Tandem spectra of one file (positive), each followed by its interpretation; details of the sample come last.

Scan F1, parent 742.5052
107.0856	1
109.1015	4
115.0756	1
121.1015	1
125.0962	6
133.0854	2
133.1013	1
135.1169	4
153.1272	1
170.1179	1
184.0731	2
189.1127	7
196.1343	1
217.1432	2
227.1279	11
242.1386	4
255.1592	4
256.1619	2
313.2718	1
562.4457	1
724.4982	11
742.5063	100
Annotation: Fragments with one fitting formula: 170.1179 C9H16NO2+, 153.1272 C10H17O+, 135.1169 C10H15+, 133.1013 C10H13+, 125.0962 C8H13O+, 121.1015 C9H13+, 115.0756 C6H11O2+, 109.1015 C8H13+, 107.0856 C8H11+. It comes off at 433 s.

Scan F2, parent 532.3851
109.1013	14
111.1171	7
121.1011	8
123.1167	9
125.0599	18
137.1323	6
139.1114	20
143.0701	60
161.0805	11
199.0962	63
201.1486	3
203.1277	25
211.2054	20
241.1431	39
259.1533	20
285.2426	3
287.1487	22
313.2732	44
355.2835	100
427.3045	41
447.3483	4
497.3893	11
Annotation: Fragments with one fitting formula: 143.0701 C7H11O3+, 139.1114 C9H15O+, 137.1323 C10H17+, 125.0599 C7H9O2+, 123.1167 C9H15+, 121.1011 C9H13+, 111.1171 C8H15+, 109.1013 C8H13+. It comes off at 434 s.

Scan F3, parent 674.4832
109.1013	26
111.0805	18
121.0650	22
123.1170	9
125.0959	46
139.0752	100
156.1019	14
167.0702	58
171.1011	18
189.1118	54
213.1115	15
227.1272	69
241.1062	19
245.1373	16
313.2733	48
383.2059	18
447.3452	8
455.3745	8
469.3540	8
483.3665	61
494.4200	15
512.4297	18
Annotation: Fragments with one fitting formula: 156.1019 C8H14NO2+, 125.0959 C8H13O+, 123.1170 C9H15+, 121.0650 C8H9O+, 111.0805 C7H11O+, 109.1013 C8H13+. It comes off at 434 s.

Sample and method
Organisms in the study include: Homo sapiens, Felis catus
MS platform: qExactive
Sample: method: C18 reversed phase, positive mode, QExactive, data-dependent MS/MS; extract: 70% methanol swab extract
Dataset: Fermentation Festival Samples GNPS
